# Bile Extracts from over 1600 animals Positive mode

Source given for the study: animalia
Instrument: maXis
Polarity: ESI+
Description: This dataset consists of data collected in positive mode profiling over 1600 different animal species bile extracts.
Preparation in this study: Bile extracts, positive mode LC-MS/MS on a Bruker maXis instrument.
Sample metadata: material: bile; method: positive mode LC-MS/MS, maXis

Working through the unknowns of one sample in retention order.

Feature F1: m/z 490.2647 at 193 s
201.122 999 C9H17N2O3+
213.122 241
229.115 226 C8H15N5O3+•
202.125 211
344.145 160 C17H20N4O4+•
353.225 155
183.108 133 C4H15N4O4+
157.106 102
239.152 101 C13H21NO3+•
212.091 93 C10H14NO4+
424.271 89
468.294 84
156.106 82
354.223 82
141.101 75 C7H13N2O+
116.064 74
336.196 73 C22H26NO2+ (C2H10N4O4 lost)
187.108 68 C8H15N2O3+
230.116 68
328.149 64 C14H22N3O6+ (C10H14N2 lost)
326.128 63
214.127 62
Result: Ion formula probably C24H36N5O6+.

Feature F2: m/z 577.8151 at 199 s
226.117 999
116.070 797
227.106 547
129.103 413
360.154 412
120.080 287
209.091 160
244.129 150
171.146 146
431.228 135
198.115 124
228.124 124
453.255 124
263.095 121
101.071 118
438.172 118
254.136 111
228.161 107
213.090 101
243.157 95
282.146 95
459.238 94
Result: By mass alone: 120.080 C8H10N+, 116.070 C5H10NO2+, 101.071 C4H9N2O+. Commonly read as 120.080 (phenylalanine immonium), though other structures fit.

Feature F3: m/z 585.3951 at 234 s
199.180 999 C11H23N2O+
227.177 813
246.144 464 C10H20N3O4+
229.123 394 C15H17O2+
228.131 275 C8H16N6O2+•
212.090 213
200.143 134 C14H18N+
211.107 130 C10H15N2O3+
199.145 115
228.180 96
583.357 93
342.208 91
141.107 88
126.018 83 C5H4NO3+
296.196 76 C15H26N3O3+
341.215 75
208.045 71
230.111 70
201.129 67
183.114 64
247.163 63
340.250 63
Result: Ion formula probably C28H53N6O7+.
Ranked candidates for C28H52N6O7 [M+H]+: 0.08 CCC(C)C(NC(=O)C(NC(=O)C(NC(=O)C(NC(=O)C(N)CC(=O)O)C(C)CC)C(C)CC)C(C)CC)C(N)=O; 0.06 CCC(C)C(N)C(=O)NC(C(=O)NC(C(=O)NC(CC(N)=O)C(=O)NC(C(=O)O)C(C)CC)C(C)CC)C(C)CC (in silico); 0.04 CCC(C)C(NC(=O)C(C)NC(=O)CN)C(=O)NC(C(=O)NC(C(=O)NC(CC(C)C)C(=O)O)C(C)C)C(C)CC; 0.03 CCC(C)C(N)C(=O)NC(C(=O)NC(C(=O)NC(CC(C)C)C(=O)NC(CC(N)=O)C(=O)O)C(C)CC)C(C)CC (in silico); 0.79 none of these

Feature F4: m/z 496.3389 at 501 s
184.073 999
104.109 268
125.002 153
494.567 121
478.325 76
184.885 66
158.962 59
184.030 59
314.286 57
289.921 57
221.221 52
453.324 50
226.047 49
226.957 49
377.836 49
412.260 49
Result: Candidate ion formulas, none certain: C24H51NO7P+, score 0.77. The first would be C24H50NO7P as [M+H]+. If C24H51NO7P+: assigned ions: 412.260 C22H39NO4P+, 314.286 C22H36N+, 226.047 C6H13NO6P+, 184.073 C5H15NO4P+. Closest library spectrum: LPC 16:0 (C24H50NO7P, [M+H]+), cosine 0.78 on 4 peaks; too weak to name it.

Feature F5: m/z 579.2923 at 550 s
301.140 999 C16H22NaO4+
302.135 162 C14H22O7+•
164.922 150
301.095 141
577.423 88
245.078 78 C12H14NaO4+
438.238 65
576.453 62
577.484 61
577.392 57
338.337 55
149.023 47 C8H5O3+
183.130 47
351.251 46
259.224 45
230.092 44
Result: Ion formula probably C32H44NaO8+. A better scan would help confirm this.
